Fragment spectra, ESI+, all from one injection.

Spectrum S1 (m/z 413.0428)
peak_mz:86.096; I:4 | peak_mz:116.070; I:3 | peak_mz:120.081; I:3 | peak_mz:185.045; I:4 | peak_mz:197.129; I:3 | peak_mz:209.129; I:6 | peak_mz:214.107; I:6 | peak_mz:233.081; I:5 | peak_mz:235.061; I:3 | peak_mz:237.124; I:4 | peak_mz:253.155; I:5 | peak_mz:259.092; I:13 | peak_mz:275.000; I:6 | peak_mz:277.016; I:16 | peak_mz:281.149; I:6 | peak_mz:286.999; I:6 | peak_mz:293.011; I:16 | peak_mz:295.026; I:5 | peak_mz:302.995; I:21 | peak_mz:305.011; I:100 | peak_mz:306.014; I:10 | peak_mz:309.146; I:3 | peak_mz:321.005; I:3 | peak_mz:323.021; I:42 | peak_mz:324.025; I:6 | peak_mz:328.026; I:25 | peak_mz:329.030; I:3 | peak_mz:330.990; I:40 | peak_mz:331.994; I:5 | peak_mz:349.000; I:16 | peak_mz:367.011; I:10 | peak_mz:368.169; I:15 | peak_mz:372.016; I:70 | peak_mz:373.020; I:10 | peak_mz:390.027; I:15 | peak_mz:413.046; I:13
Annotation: Likely iron adduct ion: FeC18H17N2O6+. Confidence 0.66. Observed at 3.0 min.

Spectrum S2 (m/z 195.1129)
peak_mz:57.070; I:1; label:C4H9+ | peak_mz:69.070; I:2; label:C5H9+ | peak_mz:81.070; I:1; label:C6H9+ | peak_mz:89.060; I:2 | peak_mz:107.086; I:1; label:C8H11+ | peak_mz:108.081; I:2; label:C7H10N+ | peak_mz:109.065; I:1; label:C7H9O+ | peak_mz:111.044; I:1; label:C6H7O2+ | peak_mz:112.076; I:3; label:C6H10NO+ | peak_mz:128.034; I:2 | peak_mz:134.060; I:2; label:C8H8NO+ | peak_mz:135.044; I:1; label:C8H7O2+ | peak_mz:135.080; I:1; label:C9H11O+ | peak_mz:136.039; I:1; label:C7H6NO2+ | peak_mz:137.096; I:2; label:C9H13O+ | peak_mz:140.034; I:2 | peak_mz:145.029; I:2 | peak_mz:149.060; I:2; label:C9H9O2+ | peak_mz:149.096; I:2 | peak_mz:149.107; I:12; label:C9H13N2+ | peak_mz:150.091; I:3; label:C9H12NO+ | peak_mz:150.115; I:2; label:C9H14N2+• | peak_mz:152.070; I:1; label:C8H10NO2+ | peak_mz:153.054; I:1 | peak_mz:153.091; I:2; label:C9H13O2+ | peak_mz:154.050; I:1 | peak_mz:154.086; I:1; label:C8H12NO2+ | peak_mz:154.123; I:3 | peak_mz:158.013; I:1 | peak_mz:165.088; I:2 | peak_mz:177.055; I:9 | peak_mz:177.102; I:11; label:C10H13N2O+ | peak_mz:177.125; I:1 | peak_mz:178.050; I:1 | peak_mz:178.086; I:7; label:C10H12NO2+ | peak_mz:195.113; I:100; label:C10H15N2O2+ (precursor)
Annotation: Ion C10H15N2O2+, likely [M+H]+ of C10H14N2O2; structure open. Confidence 0.84. Observed at 3.0 min.
Possible structures for C10H14N2O2 [M+H]+ (probability): Laccarin, CC(O)=C1C(O)=NC2C1=NCCC2C: 21%; 3-ethyl-4-(1H-imidazol-5-ylmethyl)oxolan-2-one, CCC1C(=O)OCC1Cc1cnc[nH]1: 5%; not listed: 74%

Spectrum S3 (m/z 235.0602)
peak_mz:68.997; I:7; label:C3HO2+ | peak_mz:111.008; I:11; label:C5H3O3+ | peak_mz:125.060; I:7 | peak_mz:149.060; I:5; label:C9H9O2+ | peak_mz:151.039; I:94; label:C8H7O3+ | peak_mz:152.042; I:3 | peak_mz:161.060; I:6; label:C10H9O2+ | peak_mz:189.055; I:11; label:C11H9O3+ | peak_mz:193.050; I:9; label:C10H9O4+ | peak_mz:217.050; I:38; label:C12H9O4+ | peak_mz:217.085; I:3 | peak_mz:235.060; I:100; label:C12H11O5+ (precursor)
Annotation: Ion C12H11O5+, likely [M+H]+ of C12H10O5; structure open. Confidence 0.86. Observed at 3.0 min.
Possible structures for C12H10O5 [M+H]+ (probability): 6-(2,4-dihydroxy-6-methylphenyl)-4-hydroxypyran-2-one, Cc1cc(O)cc(O)c1-c1cc(O)cc(=O)o1: 21%; 3-acetyl-4,7-dihydroxy-5-methylchromen-2-one, CC(=O)c1c(O)c2c(C)cc(O)cc2oc1=O: 12%; 6-[(3,5-dihydroxyphenyl)methyl]-4-hydroxypyran-2-one, O=c1cc(O)cc(Cc2cc(O)cc(O)c2)o1: 3%; not listed: 64%

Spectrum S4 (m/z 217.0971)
peak_mz:72.044; I:23; label:C3H6NO+ | peak_mz:100.039; I:100; label:C4H6NO2+ | peak_mz:105.070; I:4 | peak_mz:118.065; I:25; label:C8H8N+ | peak_mz:121.101; I:4; label:C9H13+ | peak_mz:130.065; I:11; label:C9H8N+ | peak_mz:133.065; I:5; label:C9H9O+ | peak_mz:157.076; I:19; label:C10H9N2+ | peak_mz:158.060; I:18; label:C10H8NO+ | peak_mz:161.060; I:8; label:C10H9O2+ | peak_mz:171.092; I:4; label:C11H11N2+ | peak_mz:175.087; I:59; label:C10H11N2O+ | peak_mz:176.090; I:3 | peak_mz:189.054; I:87 | peak_mz:190.058; I:6 | peak_mz:199.087; I:6; label:C12H11N2O+ | peak_mz:207.065; I:32
Annotation: [M+H]+ of C12H12N2O2; best candidate, uncertain: N-Acetyl-beta-oxotryptamine, CC(=O)NCC(=O)c1c[nH]c2ccccc12. Class: Indoles and derivatives. Confidence 0.70. Observed at 3.0 min.
Possible structures for C12H12N2O2 [M+H]+ (probability): N-Acetyl-beta-oxotryptamine, CC(=O)NCC(=O)c1c[nH]c2ccccc12: 70%; N-[(1S)-1-(1H-indol-3-yl)-2-oxoethyl]acetamide, CC(=O)NC(C=O)c1c[nH]c2ccccc12: 4%; not listed: 26%

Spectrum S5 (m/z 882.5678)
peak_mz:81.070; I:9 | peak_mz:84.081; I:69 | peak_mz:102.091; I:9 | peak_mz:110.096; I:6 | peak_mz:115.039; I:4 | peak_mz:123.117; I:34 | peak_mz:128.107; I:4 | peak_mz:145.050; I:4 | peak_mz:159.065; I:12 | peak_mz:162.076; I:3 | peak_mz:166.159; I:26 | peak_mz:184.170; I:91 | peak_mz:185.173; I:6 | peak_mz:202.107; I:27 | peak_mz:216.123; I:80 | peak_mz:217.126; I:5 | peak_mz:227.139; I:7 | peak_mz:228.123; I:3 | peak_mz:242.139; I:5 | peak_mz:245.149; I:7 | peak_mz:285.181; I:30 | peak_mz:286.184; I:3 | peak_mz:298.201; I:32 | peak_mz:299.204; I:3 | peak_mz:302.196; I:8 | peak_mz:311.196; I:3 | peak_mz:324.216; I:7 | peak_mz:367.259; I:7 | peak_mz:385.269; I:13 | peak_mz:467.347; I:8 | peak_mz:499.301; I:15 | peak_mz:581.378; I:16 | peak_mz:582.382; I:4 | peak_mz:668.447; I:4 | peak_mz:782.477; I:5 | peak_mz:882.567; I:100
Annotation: Low-mass fragments fit 166.159 C11H20N+, 159.065 C7H11O4+, 123.117 C9H15+, 110.096 C7H12N+, 102.091 C5H12NO+, 84.081 C5H10N+, 81.070 C6H9+. Often a marker: 84.081 (lysine or pipecolate immonium); isomers are possible. Observed at 3.0 min.

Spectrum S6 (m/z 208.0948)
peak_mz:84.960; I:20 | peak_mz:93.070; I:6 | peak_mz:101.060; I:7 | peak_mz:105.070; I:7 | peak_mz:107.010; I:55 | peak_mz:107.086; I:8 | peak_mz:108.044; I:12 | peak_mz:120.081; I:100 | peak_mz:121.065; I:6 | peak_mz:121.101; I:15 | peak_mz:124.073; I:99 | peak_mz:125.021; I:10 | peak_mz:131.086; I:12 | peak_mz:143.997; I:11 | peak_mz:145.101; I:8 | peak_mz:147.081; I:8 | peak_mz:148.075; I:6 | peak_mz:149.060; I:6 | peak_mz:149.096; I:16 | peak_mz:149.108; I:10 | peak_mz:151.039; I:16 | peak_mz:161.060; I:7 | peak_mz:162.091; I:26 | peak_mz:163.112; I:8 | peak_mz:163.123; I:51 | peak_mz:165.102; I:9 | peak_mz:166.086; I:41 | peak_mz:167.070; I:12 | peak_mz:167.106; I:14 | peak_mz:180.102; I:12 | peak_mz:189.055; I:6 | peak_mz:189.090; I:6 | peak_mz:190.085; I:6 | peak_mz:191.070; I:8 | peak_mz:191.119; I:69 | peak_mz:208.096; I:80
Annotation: Low-mass fragments fit 107.086 C8H11+, 101.060 C5H9O2+, 93.070 C7H9+. Observed at 3.0 min.

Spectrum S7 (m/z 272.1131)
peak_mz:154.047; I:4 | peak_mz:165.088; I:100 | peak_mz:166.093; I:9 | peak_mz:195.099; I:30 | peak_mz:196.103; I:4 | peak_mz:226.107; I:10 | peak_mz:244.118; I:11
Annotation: Ion formula probably C12H18NO6+. A better scan would help confirm this. Some main peaks are unassigned, so the spectrum may be mixed. Observed at 3.0 min.

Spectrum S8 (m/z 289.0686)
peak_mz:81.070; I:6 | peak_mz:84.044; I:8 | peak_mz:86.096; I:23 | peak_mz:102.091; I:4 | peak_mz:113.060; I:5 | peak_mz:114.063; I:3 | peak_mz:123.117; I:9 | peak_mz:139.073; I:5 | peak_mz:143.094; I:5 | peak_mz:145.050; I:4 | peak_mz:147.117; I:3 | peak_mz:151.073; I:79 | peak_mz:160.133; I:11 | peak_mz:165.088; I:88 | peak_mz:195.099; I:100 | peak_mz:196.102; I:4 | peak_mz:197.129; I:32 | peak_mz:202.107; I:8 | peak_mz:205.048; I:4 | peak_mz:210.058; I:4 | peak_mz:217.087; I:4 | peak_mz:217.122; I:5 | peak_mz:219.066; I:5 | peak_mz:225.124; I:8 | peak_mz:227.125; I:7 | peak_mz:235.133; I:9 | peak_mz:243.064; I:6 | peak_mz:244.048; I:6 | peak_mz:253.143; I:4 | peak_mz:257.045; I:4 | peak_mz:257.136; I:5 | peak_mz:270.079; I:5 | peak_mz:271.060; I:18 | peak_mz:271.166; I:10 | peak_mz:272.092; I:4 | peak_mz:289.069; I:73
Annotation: Low-mass fragments fit 113.060 C6H9O2+, 86.096 C5H12N+, 84.044 C4H6NO+, 81.070 C6H9+. Often a marker: 86.096 (leucine or isoleucine immonium); isomers are possible. Observed at 3.0 min.

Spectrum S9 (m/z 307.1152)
peak_mz:74.059; I:1 | peak_mz:86.095; I:1 | peak_mz:116.107; I:1 | peak_mz:139.073; I:1; label:C6H12NaO2+ | peak_mz:154.086; I:1 | peak_mz:192.065; I:2 | peak_mz:193.047; I:2; label:C8H10NaO4+ | peak_mz:200.147; I:2 | peak_mz:204.065; I:1 | peak_mz:243.170; I:1 | peak_mz:247.060; I:2 | peak_mz:247.094; I:23; label:C12H16NaO4+ | peak_mz:248.097; I:2 | peak_mz:257.045; I:1 | peak_mz:261.109; I:12; label:C13H18NaO4+ | peak_mz:262.113; I:1 | peak_mz:271.060; I:1 | peak_mz:276.995; I:1 | peak_mz:289.071; I:3 | peak_mz:289.155; I:2 | peak_mz:290.136; I:1 | peak_mz:307.116; I:100; label:C14H20NaO6+ (precursor)
Annotation: Ion formula probably C14H20NaO6+. This ion alone may not settle the call. Confidence 0.85. Observed at 3.0 min.

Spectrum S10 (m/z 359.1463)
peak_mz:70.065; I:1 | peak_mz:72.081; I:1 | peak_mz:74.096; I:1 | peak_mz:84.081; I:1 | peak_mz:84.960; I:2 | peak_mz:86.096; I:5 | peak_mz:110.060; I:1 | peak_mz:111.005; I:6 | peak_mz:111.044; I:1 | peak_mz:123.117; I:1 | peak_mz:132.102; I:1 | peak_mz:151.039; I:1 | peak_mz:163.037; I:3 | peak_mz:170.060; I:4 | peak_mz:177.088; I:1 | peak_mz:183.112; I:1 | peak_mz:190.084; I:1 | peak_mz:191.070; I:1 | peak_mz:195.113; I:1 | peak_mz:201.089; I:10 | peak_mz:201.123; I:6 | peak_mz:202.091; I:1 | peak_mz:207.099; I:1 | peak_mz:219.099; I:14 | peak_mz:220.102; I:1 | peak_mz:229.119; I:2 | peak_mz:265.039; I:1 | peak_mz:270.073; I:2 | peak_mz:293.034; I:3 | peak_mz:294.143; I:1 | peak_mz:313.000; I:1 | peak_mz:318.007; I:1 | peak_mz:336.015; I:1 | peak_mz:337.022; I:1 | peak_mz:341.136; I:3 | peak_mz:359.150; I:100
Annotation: Neutral losses: H2O to 341.136. Low-mass fragments fit 132.102 C6H14NO2+, 111.044 C6H7O2+, 110.060 C6H8NO+, 86.096 C5H12N+, 84.081 C5H10N+, 74.096 C4H12N+, 72.081 C4H10N+. Often a marker: 86.096 (leucine or isoleucine immonium); isomers are possible. Observed at 3.1 min.

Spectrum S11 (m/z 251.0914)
peak_mz:55.055; I:3; label:C4H7+ | peak_mz:59.049; I:2; label:C3H7O+ | peak_mz:72.045; I:1 | peak_mz:81.070; I:1 | peak_mz:83.049; I:1 | peak_mz:101.060; I:5; label:C5H9O2+ | peak_mz:114.055; I:8 | peak_mz:150.128; I:10 | peak_mz:151.131; I:1 | peak_mz:161.060; I:2; label:C10H9O2+ | peak_mz:162.090; I:1 | peak_mz:181.086; I:1 | peak_mz:189.055; I:7; label:C11H9O3+ | peak_mz:190.097; I:1 | peak_mz:191.068; I:2 | peak_mz:191.106; I:1 | peak_mz:204.101; I:2 | peak_mz:205.100; I:2 | peak_mz:205.134; I:1 | peak_mz:207.065; I:36; label:C11H11O4+ | peak_mz:208.069; I:2 | peak_mz:216.102; I:2 | peak_mz:232.061; I:1 | peak_mz:232.096; I:2 | peak_mz:233.079; I:6 | peak_mz:233.129; I:2 | peak_mz:234.123; I:2 | peak_mz:251.091; I:100; label:C13H15O5+ (precursor)
Annotation: Ion C13H15O5+, likely [M+H]+ of C13H14O5; structure open. Confidence 0.77. Observed at 3.1 min.
Possible structures for C13H14O5 [M+H]+ (probability): CC(O)Cc1cc(=O)c2c(CO)cc(O)cc2o1: 15%; not listed: 85%

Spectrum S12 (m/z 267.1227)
peak_mz:81.070; I:6; label:C6H9+ | peak_mz:99.044; I:8; label:C5H7O2+ | peak_mz:100.039; I:16 | peak_mz:102.091; I:5 | peak_mz:123.044; I:4 | peak_mz:123.117; I:9; label:C9H15+ | peak_mz:124.052; I:6 | peak_mz:129.070; I:4; label:C10H9+ | peak_mz:143.086; I:5; label:C11H11+ | peak_mz:143.095; I:3 | peak_mz:147.080; I:11; label:C10H11O+ | peak_mz:150.091; I:12 | peak_mz:153.055; I:16; label:C8H9O3+ | peak_mz:157.065; I:4; label:C11H9O+ | peak_mz:161.096; I:13; label:C11H13O+ | peak_mz:168.102; I:9 | peak_mz:171.080; I:17; label:C12H11O+ | peak_mz:173.096; I:3 | peak_mz:175.075; I:20; label:C11H11O2+ | peak_mz:189.091; I:100; label:C12H13O2+ | peak_mz:190.095; I:7 | peak_mz:191.107; I:14; label:C12H15O2+ | peak_mz:193.086; I:4 | peak_mz:199.075; I:18; label:C13H11O2+ | peak_mz:202.107; I:7 | peak_mz:205.097; I:19 | peak_mz:206.094; I:3 | peak_mz:207.101; I:4 | peak_mz:217.086; I:60; label:C13H13O3+ | peak_mz:218.089; I:4 | peak_mz:221.116; I:14 | peak_mz:225.124; I:5 | peak_mz:235.097; I:84; label:C13H15O4+ | peak_mz:236.100; I:6 | peak_mz:249.114; I:16 | peak_mz:267.122; I:53; label:C14H19O5+ (precursor)
Annotation: Ion C14H19O5+, likely [M+H]+ of C14H18O5; structure open. Confidence 0.82. Observed at 3.1 min.

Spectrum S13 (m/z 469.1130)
peak_mz:235.060; I:100; label:C12H11O5+ | peak_mz:236.063; I:8 | peak_mz:252.054; I:4 | peak_mz:270.065; I:16 | peak_mz:288.075; I:4 | peak_mz:429.133; I:20
Annotation: Ion formula probably C24H21O10+. This ion alone may not settle the call. Confidence 0.65. Observed at 3.1 min.

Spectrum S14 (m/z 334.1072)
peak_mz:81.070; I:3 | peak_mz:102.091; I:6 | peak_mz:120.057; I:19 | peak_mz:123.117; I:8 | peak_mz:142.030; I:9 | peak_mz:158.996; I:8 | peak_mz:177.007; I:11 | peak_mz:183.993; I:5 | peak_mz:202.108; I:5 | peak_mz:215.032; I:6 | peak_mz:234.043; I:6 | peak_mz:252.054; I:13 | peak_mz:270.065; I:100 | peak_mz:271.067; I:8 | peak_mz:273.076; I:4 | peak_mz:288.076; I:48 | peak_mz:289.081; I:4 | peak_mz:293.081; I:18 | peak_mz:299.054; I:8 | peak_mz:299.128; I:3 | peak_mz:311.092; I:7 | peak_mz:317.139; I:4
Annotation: Low-mass fragments fit 123.117 C9H15+, 102.091 C5H12NO+. Observed at 3.1 min.

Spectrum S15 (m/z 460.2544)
peak_mz:57.070; I:2 | peak_mz:72.081; I:3 | peak_mz:81.070; I:3 | peak_mz:84.081; I:7; label:C5H10N+ | peak_mz:85.065; I:5; label:C5H9O+ | peak_mz:99.044; I:10; label:C5H7O2+ | peak_mz:100.076; I:5; label:C5H10NO+ | peak_mz:102.092; I:4; label:C5H12NO+ | peak_mz:123.117; I:7; label:C9H15+ | peak_mz:139.073; I:5 | peak_mz:144.066; I:4; label:C6H10NO3+ | peak_mz:145.050; I:4; label:C6H9O4+ | peak_mz:158.081; I:2 | peak_mz:159.065; I:73; label:C7H11O4+ | peak_mz:160.069; I:3 | peak_mz:184.170; I:4; label:C11H22NO+ | peak_mz:216.123; I:3; label:C10H18NO4+ | peak_mz:246.133; I:6; label:C11H20NO5+ | peak_mz:252.054; I:2 | peak_mz:270.065; I:14 | peak_mz:271.069; I:7 | peak_mz:288.075; I:4 | peak_mz:320.134; I:21; label:C13H22NO8+ | peak_mz:360.165; I:75; label:C16H26NO8+ | peak_mz:361.168; I:8 | peak_mz:418.155; I:4 | peak_mz:419.157; I:14 | peak_mz:436.165; I:3 | peak_mz:437.168; I:8 | peak_mz:460.254; I:100; label:C22H38NO9+ (precursor)
Annotation: Ion C22H38NO9+, likely [M+H]+ of C22H37NO9; structure open. Confidence 0.77. Observed at 3.1 min.
Possible structures for C22H37NO9 [M+H]+ (probability): COC(=O)CCC(=O)OCCOC(=O)CCC(=O)OCCN1C(C)(C)CC(O)CC1(C)C (in silico): 18%; not listed: 82%

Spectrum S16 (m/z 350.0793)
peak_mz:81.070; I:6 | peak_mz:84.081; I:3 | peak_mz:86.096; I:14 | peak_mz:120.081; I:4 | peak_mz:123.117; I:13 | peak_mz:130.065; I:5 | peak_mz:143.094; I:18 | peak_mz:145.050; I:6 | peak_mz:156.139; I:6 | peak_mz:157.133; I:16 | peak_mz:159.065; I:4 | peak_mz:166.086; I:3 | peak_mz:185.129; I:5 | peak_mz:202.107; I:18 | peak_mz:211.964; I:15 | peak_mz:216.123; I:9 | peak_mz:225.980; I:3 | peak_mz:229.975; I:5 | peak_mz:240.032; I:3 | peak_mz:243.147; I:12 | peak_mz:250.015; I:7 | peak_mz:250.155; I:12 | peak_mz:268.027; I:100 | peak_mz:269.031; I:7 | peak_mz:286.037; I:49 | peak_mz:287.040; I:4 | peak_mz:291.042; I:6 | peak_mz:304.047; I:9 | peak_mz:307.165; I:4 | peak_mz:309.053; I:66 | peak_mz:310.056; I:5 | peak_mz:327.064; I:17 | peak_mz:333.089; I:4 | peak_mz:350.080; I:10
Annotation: Low-mass fragments fit 145.050 C6H9O4+, 123.117 C9H15+, 86.096 C5H12N+, 81.070 C6H9+. Observed at 3.1 min.

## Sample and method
Source: Alternaria
Mass spectrometer: Q Exactive
Study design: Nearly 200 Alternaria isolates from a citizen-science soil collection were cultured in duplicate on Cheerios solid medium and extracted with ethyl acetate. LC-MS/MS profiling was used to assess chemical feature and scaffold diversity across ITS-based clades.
This injection: extract: ethyl acetate; material: fungal culture extract; method: C18 reverse phase, positive ESI, Q Exactive; time: 3 weeks
Project: Chemical and Genetic Fungal Diversity
Tags: LCMS, ALTERNARIA
